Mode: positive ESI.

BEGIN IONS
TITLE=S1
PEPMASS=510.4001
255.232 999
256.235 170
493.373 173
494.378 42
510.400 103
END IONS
Neutral losses: NH3 to 493.373. Tentatively CCCCCCCCCCCCCC(=O)OCCOCCOCCOCCOCCOCCO or a related isomer (C26H52O8, [M+NH4]+). Class: Fatty Acyls. Estimated probability 0.60. RT 6.9 min.
Chance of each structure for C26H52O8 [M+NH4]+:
  CCCCCCCCCCCCCC(=O)OCCOCCOCCOCCOCCOCCO 60%
  something else 40%

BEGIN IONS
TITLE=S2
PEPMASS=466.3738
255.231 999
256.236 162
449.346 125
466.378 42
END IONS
Neutral losses: NH3 to 449.346. Tentatively CCCCCCCCCCCCCC(=O)OCCOCCOCCOCCOCCO or a related isomer (C24H48O7, [M+NH4]+). Estimated probability 0.66. RT 7.0 min.
Chance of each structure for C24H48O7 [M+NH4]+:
  CCCCCCCCCCCCCC(=O)OCCOCCOCCOCCOCCO 66%
  something else 34%

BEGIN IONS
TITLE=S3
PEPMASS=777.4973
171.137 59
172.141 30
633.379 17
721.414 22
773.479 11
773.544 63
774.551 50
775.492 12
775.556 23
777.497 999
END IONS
Fragment formulas: 633.379 C30H58NaO12+, 171.137 C10H19O2+. Tentative composition C38H74NaO14+. RT 7.0 min.

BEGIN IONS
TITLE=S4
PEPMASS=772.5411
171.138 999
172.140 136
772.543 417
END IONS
Tentatively CCCCCCCC(=O)OCCOCCOCCOCCOCCOCCOCCOCCOCCOCCOCCOC(=O)CCCCCCC or a related isomer (C38H74O14, [M+NH4]+). This scan alone may not settle the call. Estimated probability 0.52. RT 7.0 min.
Chance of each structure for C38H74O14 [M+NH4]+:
  CCCCCCCC(=O)OCCOCCOCCOCCOCCOCCOCCOCCOCCOCCOCCOC(=O)CCCCCCC 23%
  CCCCCCCCCC(=O)OCCOCCOCCOCCOCCOCCOCCOCCOCCOCCOCCOC(=O)CCCCC 19%
  CCCCCCCC(=O)OCCOCCOCCOCCOCCOCCOCCOCCOCCOCCOCCOC(=O)C(CC)CCCC 11%
  CCCCC(CC)C(=O)OCCOCCOCCOCCOCCOCCOCCOCCOCCOCCOCCOC(=O)C(CC)CCCC 4%
  something else 43%

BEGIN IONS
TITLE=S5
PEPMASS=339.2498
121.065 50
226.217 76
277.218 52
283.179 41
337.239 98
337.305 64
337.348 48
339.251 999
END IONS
Tentative composition C18H36NaO4+. This scan alone may not settle the call. RT 7.0 min.

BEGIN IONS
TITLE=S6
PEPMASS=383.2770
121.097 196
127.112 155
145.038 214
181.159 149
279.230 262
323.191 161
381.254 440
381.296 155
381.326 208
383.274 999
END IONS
Tentative composition C22H39O5+. This scan alone may not settle the call. RT 7.0 min.

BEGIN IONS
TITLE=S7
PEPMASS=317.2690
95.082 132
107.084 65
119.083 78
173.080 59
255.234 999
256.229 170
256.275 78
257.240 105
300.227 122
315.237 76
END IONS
C18H37O4+; most likely C18H36O4 as [M+H]+. No structure assigned. RT 7.0 min.

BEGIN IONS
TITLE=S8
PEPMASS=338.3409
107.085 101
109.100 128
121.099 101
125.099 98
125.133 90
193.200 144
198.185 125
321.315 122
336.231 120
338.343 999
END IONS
Neutral losses: NH3 to 321.315. Tentative composition C22H44NO+. RT 7.1 min.

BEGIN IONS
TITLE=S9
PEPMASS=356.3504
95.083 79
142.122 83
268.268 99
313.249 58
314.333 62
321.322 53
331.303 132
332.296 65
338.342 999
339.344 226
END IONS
Main product ions: 338.342 C22H44NO+, 142.122 C8H16NO+. Tentative composition C22H46NO2+. Estimated probability 0.60. RT 7.1 min.

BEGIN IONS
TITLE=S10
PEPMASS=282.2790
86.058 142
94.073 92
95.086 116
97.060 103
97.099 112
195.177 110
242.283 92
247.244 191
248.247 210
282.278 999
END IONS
Tentative composition C18H36NO+. This scan alone may not settle the call. RT 7.2 min.

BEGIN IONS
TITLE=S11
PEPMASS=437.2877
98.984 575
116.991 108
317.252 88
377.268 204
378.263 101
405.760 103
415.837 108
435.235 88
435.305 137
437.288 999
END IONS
Neutral losses: C2H4O2 to 377.268. Tentative composition C23H42NaO6+. This scan alone may not settle the call. RT 7.3 min.

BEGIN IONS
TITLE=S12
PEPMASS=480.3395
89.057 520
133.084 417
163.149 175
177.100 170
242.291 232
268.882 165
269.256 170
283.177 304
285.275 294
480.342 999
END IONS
No confident formula. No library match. RT 7.3 min.

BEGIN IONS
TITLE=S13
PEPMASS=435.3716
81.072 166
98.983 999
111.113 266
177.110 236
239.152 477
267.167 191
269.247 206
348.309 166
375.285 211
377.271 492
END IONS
No confident formula. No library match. RT 7.3 min.

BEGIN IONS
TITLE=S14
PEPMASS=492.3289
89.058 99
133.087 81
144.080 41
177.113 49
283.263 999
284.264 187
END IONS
Tentative composition C28H46NO6+. This scan alone may not settle the call. Estimated probability 0.72. RT 7.3 min.

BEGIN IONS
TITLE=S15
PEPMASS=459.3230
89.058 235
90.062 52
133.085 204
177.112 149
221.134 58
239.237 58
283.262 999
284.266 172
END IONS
Tentative composition C27H43N2O4+. This scan alone may not settle the call. Estimated probability 0.66. RT 7.4 min.

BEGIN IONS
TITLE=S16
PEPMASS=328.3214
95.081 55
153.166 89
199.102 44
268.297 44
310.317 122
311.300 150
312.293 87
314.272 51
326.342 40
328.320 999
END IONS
The ion is C20H42NO2+. RT 7.4 min.

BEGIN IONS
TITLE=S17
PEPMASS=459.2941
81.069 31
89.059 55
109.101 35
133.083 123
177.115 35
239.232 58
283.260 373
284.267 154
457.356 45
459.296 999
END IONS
Neutral losses: C6H8O6 to 283.260. Tentative composition C24H43O8+. This scan alone may not settle the call. RT 7.4 min.

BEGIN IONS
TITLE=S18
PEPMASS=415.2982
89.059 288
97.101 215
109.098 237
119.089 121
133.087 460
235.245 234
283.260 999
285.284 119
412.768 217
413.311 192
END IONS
By mass alone: 133.087 C6H13O3+, 97.101 C7H13+, 89.059 C4H9O2+. Commonly read as 133.087 (polyethylene glycol unit), 89.059 (polyethylene glycol unit), though other structures fit. No confident formula. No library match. RT 7.4 min.

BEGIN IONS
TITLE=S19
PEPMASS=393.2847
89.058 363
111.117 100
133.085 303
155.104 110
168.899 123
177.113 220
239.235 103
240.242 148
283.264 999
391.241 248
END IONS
By mass alone: 111.117 C8H15+. No confident formula. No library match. RT 7.4 min.

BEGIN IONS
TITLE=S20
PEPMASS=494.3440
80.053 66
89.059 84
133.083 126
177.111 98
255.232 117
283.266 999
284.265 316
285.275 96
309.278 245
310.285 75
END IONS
Tentative composition C28H48NO6+. This scan alone may not settle the call. RT 7.5 min.

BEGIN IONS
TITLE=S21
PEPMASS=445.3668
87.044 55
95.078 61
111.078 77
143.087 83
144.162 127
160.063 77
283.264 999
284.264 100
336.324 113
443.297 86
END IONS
The ion is C29H49O3+. This scan alone may not settle the call. Estimated probability 0.94. RT 7.5 min.

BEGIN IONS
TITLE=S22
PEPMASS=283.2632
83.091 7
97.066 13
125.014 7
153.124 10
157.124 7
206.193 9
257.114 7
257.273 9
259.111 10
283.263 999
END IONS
Tentative composition C18H35O2+. RT 7.5 min.

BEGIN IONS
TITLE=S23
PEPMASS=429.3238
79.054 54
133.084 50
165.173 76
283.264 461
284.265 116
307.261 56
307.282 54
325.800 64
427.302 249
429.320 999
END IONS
Neutral losses: C6H10O4 to 283.264. Tentative composition C24H45O6+. This scan alone may not settle the call. RT 7.5 min.

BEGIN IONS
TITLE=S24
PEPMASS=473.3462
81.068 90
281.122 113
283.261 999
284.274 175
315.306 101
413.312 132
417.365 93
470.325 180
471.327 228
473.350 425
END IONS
Tentative composition C26H49O7+. This scan alone may not settle the call. Estimated probability 0.77. RT 7.5 min.
Chance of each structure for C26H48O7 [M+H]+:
  6-[2-(2-hexadecanoyloxyethoxy)ethoxy]-6-oxohexanoic acid, CCCCCCCCCCCCCCCC(=O)OCCOCCOC(=O)CCCCC(=O)O (in silico) 6%
  bkos#36, CC1OC(OCCCCCCCCCCCCCCCCCC(=O)CC(=O)O)C(O)CC1O 4%
  something else 90%

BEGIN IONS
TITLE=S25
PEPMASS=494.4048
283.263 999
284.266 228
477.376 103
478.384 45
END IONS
Neutral losses: NH3 to 477.376. The ion is C26H56NO7+. Much of the strong signal is not assigned to this ion. RT 7.6 min.

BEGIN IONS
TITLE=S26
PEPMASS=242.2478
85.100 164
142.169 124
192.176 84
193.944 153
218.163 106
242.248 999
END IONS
The ion is C15H32NO+. RT 7.6 min.

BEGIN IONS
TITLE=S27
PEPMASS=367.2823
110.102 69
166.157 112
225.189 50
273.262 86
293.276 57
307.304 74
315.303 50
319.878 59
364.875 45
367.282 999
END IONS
Tentative composition C20H40NaO4+. This scan alone may not settle the call. RT 7.6 min.

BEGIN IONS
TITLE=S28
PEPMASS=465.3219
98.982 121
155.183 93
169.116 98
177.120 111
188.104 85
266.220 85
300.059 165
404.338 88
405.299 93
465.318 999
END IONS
Neutral losses: C2H4O2 to 405.299. Tentative composition C25H46NaO6+. This scan alone may not settle the call. RT 7.7 min.

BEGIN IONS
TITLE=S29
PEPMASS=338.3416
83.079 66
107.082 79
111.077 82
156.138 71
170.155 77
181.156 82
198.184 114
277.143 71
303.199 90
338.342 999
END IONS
C22H44NO+; most likely C22H43NO as [M+H]+. No structure assigned. RT 7.7 min.

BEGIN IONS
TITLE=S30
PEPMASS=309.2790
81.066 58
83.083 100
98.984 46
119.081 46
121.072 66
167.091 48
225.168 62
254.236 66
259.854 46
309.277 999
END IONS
Tentative composition C20H37O2+. RT 7.7 min.

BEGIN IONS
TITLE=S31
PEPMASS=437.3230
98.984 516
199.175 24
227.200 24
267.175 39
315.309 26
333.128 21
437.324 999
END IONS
Tentative composition C24H46NaO5+. This ion alone may not settle the call. Estimated probability 0.65. RT 7.7 min.

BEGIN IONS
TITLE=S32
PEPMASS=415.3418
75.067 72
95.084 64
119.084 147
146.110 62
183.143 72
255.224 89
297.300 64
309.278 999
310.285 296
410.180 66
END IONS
Tentatively 2-[2-(2-hydroxyethoxy)ethoxy]ethyl (Z)-octadec-9-enoate, CCCCCCCCC=CCCCCCCCC(=O)OCCOCCOCCO or a related isomer (C24H46O5, [M+H]+). Class: Fatty Acyls. This scan alone may not settle the call. Estimated probability 0.55. RT 7.7 min.
Chance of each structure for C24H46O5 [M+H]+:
  2-[2-(2-hydroxyethoxy)ethoxy]ethyl (Z)-octadec-9-enoate, CCCCCCCCC=CCCCCCCCC(=O)OCCOCCOCCO 55%
  something else 45%

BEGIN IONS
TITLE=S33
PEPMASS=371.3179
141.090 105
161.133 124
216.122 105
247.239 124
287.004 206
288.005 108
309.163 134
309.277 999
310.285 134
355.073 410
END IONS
The ion is C22H43O4+. This scan alone may not settle the call. RT 7.8 min.

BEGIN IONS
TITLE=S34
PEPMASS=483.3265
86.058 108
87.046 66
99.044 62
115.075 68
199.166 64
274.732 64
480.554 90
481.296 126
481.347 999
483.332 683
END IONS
No confident formula. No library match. RT 7.8 min.

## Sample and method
Source: Homo sapiens
Mass spectrometer: maXis
Study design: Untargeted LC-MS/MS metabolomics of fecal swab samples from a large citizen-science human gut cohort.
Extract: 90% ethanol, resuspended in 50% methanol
Material: feces
Clinical group: unhealthy (not otherwise specified)
Title: AmericanGut3K dataset
Accession: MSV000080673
